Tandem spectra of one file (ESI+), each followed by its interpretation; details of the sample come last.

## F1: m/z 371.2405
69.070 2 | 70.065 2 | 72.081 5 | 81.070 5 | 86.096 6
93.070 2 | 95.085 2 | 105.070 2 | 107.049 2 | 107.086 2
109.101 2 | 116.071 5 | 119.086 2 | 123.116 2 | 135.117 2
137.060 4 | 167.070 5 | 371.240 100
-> Low-mass fragments fit 135.117 C10H15+, 123.116 C9H15+, 119.086 C9H11+, 116.071 C5H10NO2+, 109.101 C8H13+, 107.086 C8H11+, 105.070 C8H9+, 95.085 C7H11+, 93.070 C7H9+, 86.096 C5H12N+, 81.070 C6H9+, 72.081 C4H10N+, 70.065 C4H8N+, 69.070 C5H9+. Often a marker: 86.096 (leucine or isoleucine immonium), 70.065 (proline immonium); isomers are possible. tR 3.0 min.

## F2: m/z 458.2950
59.050 58 (C3H7O+) | 70.065 6 | 72.081 5 | 84.081 8 | 86.096 12
89.060 13 (C4H9O2+) | 103.075 14 (C5H11O2+) | 116.071 4 | 130.086 5 | 131.070 100 (C6H11O3+)
132.074 7 | 133.086 5 (C6H13O3+) | 177.055 5 (C10H9O3+) | 177.112 4 (C8H17O4+) | 195.123 5 (C8H19O5+)
232.071 34 | 233.075 6 | 234.086 4
-> Best ion formula, uncertain: C20H44NO10+. tR 3.0 min.

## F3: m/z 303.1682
95.086 3 | 121.101 3 | 124.076 22 (C7H10NO+) | 180.102 100 (C10H14NO2+) | 181.105 11
257.128 10 (C15H17N2O2+ loss of C2H6O) | 303.168 4 (C17H23N2O3+ precursor)
-> Best ion formula, uncertain: C17H23N2O3+. tR 3.0 min.

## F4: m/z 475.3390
70.065 33 (C4H8N+) | 84.081 82 (C5H10N+) | 86.097 23 (C5H12N+) | 116.070 32 (C5H10NO2+) | 128.070 21 (C6H10NO2+)
130.086 63 (C6H12NO2+) | 139.111 33 (C9H15O+) | 147.113 30 (C6H15N2O2+) | 155.107 18 (C9H15O2+) | 185.129 19 (C9H17N2O2+)
189.124 33 (C8H17N2O3+) | 271.201 38 (C14H27N2O3+) | 293.210 100 | 294.213 21 | 311.221 77 (C18H31O4+)
312.224 17 | 343.223 37 (C17H31N2O5+) | 475.339 23 (C24H47N2O7+ precursor)
-> Best ion formula, uncertain: C24H47N2O7+. tR 3.0 min.

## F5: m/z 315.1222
105.034 5 (C7H5O+) | 107.049 32 (C7H7O+) | 108.053 2 | 121.064 3 | 123.044 10 (C7H7O2+)
133.065 3 | 145.065 2 | 149.060 100 (C9H9O2+) | 150.063 10 | 161.060 5 (C10H9O2+)
261.090 2 | 279.101 13 (C18H15O3+ loss of 2 H2O) | 280.105 3 | 297.111 7 (C18H17O4+ loss of H2O) | 315.123 5 (C18H19O5+ precursor)
-> Likely formula C18H18O5 ([M+H]+, ion C18H19O5+). Likely class: Furanoid lignans. tR 3.0 min.
Structure candidates for C18H18O5 [M+H]+, most likely first: 4-Hydroxyenterolactone, O=C1OCC(Cc2cccc(O)c2)C1Cc1ccc(O)c(O)c1 0.23 | 4'-Hydroxyenterolactone, O=C1OCC(Cc2ccc(O)c(O)c2)C1Cc1cccc(O)c1 0.20 | 5-Hydroxyenterolactone, O=C1OCC(Cc2cccc(O)c2)C1Cc1cc(O)cc(O)c1 0.06 | 2'-Hydroxyenterolactone, O=C1OCC(Cc2cccc(O)c2O)C1Cc1cccc(O)c1 0.05 | none of these 0.46

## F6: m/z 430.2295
70.065 26 (C4H8N+) | 72.081 14 (C4H10N+) | 81.070 6 (C6H9+) | 84.081 7 (C5H10N+) | 86.097 23 (C5H12N+)
95.086 7 (C7H11+) | 105.070 5 (C8H9+) | 109.101 12 (C8H13+) | 116.071 11 (C5H10NO2+) | 120.081 5 (C8H10N+)
121.101 3 (C9H13+) | 218.116 5 (C11H17NNaO2+) | 236.126 15 (C11H19NNaO3+) | 306.096 6 | 333.179 29 (C16H26N2NaO4+ loss of C5H7NO)
334.182 5 | 393.276 4 | 430.231 100 (C21H33N3NaO5+ precursor)
-> Likely formula C21H33N3O5 ([M+Na]+, ion C21H33N3NaO5+). This ion alone may not settle the call. tR 3.0 min.

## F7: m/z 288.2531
55.055 13 (C4H7+) | 67.055 12 (C5H7+) | 69.070 22 (C5H9+) | 81.070 24 (C6H9+) | 86.096 32 (C5H12N+)
90.977 43 | 95.085 20 (C7H11+) | 107.086 15 (C8H11+) | 109.101 17 (C8H13+) | 121.101 14 (C9H13+)
132.102 16 (C6H14NO2+) | 156.138 18 (C9H18NO+) | 237.908 13 | 252.231 39 (C16H30NO+ loss of 2 H2O) | 270.207 16
270.242 100 (C16H32NO2+ loss of H2O) | 271.245 17 | 288.253 50 (C16H34NO3+ precursor)
-> Likely formula C16H33NO3 ([M+H]+, ion C16H34NO3+). tR 3.0 min.

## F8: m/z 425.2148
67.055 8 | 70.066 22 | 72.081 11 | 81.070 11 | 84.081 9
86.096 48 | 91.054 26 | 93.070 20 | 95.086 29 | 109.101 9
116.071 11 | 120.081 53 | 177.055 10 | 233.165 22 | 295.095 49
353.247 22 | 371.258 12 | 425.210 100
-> Low-mass fragments fit 120.081 C8H10N+, 116.071 C5H10NO2+, 109.101 C8H13+, 95.086 C7H11+, 93.070 C7H9+, 91.054 C7H7+, 86.096 C5H12N+, 84.081 C5H10N+, 81.070 C6H9+, 72.081 C4H10N+, 70.066 C4H8N+, 67.055 C5H7+. Often a marker: 120.081 (phenylalanine immonium), 91.054 (benzyl or tropylium), 86.096 (leucine or isoleucine immonium); isomers are possible. tR 3.0 min.

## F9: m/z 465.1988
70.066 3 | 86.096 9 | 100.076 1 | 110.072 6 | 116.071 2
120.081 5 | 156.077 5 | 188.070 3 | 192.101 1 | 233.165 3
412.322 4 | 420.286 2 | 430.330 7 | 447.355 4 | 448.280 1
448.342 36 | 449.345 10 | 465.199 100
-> Ion formula C24H30N2NaO6+; adduct and structure open. This ion alone may not settle the call. tR 3.1 min.

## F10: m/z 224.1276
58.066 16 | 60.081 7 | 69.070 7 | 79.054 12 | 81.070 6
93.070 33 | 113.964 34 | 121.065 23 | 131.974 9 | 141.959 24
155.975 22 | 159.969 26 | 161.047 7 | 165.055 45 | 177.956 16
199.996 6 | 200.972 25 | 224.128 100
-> Best ion formula, uncertain: C12H18NO3+. tR 3.1 min.

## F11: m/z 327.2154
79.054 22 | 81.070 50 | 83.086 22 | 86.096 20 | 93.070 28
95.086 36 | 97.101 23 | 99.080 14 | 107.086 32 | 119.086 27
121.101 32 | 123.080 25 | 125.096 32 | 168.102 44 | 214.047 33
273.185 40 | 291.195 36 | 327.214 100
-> Mass differences fit 2 H2O to 291.195, 3 H2O to 273.185. Low-mass fragments fit 121.101 C9H13+, 119.086 C9H11+, 107.086 C8H11+, 97.101 C7H13+, 95.086 C7H11+, 93.070 C7H9+, 86.096 C5H12N+, 83.086 C6H11+, 81.070 C6H9+, 79.054 C6H7+. Often a marker: 86.096 (leucine or isoleucine immonium); isomers are possible. tR 3.1 min.

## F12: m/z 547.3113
70.065 18 (C4H8N+) | 72.081 13 (C4H10N+) | 84.081 5 (C5H10N+) | 86.096 67 (C5H12N+) | 89.060 28
110.071 24 (C5H8N3+) | 116.071 41 (C5H10NO2+) | 120.080 12 (C8H10N+) | 133.086 5 | 156.077 30 (C6H10N3O2+)
178.086 100 (C10H12NO2+) | 179.091 5 | 229.154 19 (C11H21N2O3+) | 291.169 45 (C16H23N2O3+) | 292.172 6
319.165 46 (C17H23N2O4+) | 333.062 13 | 468.309 5
-> Likely formula C28H42N4O7 ([M+H]+, ion C28H43N4O7+). tR 3.1 min.

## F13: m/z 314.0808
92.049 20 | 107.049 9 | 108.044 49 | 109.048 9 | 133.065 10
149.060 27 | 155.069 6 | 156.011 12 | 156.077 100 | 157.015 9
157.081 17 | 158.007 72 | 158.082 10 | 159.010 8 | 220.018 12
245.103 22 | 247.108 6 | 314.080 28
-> Low-mass fragments fit 158.082 C7H12NO3+, 92.049 C6H6N+. Tentative formulas, best first: C12H16N3O5S+ (score 0.13, explains 80%). tR 3.1 min.

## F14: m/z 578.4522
70.065 9 (C4H8N+) | 72.081 4 (C4H10N+) | 86.096 6 (C5H12N+) | 87.044 8 (C4H7O2+) | 89.060 34
100.076 23 (C5H10NO+) | 114.091 4 (C6H12NO+) | 116.071 6 (C5H10NO2+) | 133.086 20 | 177.055 4 (C10H9O3+)
177.112 7 | 430.330 3 (C27H44NO3+) | 447.347 3 (C28H47O4+) | 448.344 26 (C27H46NO4+) | 449.347 8
560.441 3 (C33H58N3O4+ loss of H2O) | 561.433 3 | 578.453 100 (C33H60N3O5+ precursor)
-> [M+H]+ of C33H59N3O5; a weak lead is CC(=O)NCCCCNCCCNC(=O)CCC(C)C1CCC2C3C(O)C(O)C4CC(O)CCC4(C)C3CCC12C or something close to it. Likely class: Steroids and steroid derivatives. tR 3.1 min.
Structure candidates for C33H59N3O5 [M+H]+, most likely first: CC(=O)NCCCCNCCCNC(=O)CCC(C)C1CCC2C3C(O)C(O)C4CC(O)CCC4(C)C3CCC12C 0.40 | N-acetyl-spermidine-CA, CC(=O)NCCCCNCCCNC(=O)CCC(C)C1CCC2C3C(O)CC4CC(O)CCC4(C)C3CC(O)C12C 0.05 | none of these 0.55

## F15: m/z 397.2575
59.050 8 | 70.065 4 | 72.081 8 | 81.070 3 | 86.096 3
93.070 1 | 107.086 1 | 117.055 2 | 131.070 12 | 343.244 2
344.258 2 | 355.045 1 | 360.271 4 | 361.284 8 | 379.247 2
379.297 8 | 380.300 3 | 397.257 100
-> Mass differences fit H2O to 379.247. Low-mass fragments fit 117.055 C5H9O3+, 107.086 C8H11+, 93.070 C7H9+, 86.096 C5H12N+, 81.070 C6H9+, 72.081 C4H10N+, 70.065 C4H8N+, 59.050 C3H7O+. Often a marker: 86.096 (leucine or isoleucine immonium), 70.065 (proline immonium); isomers are possible. tR 3.1 min.

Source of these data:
Organism: Mus musculus
Mass spectrometer: Q Exactive
Run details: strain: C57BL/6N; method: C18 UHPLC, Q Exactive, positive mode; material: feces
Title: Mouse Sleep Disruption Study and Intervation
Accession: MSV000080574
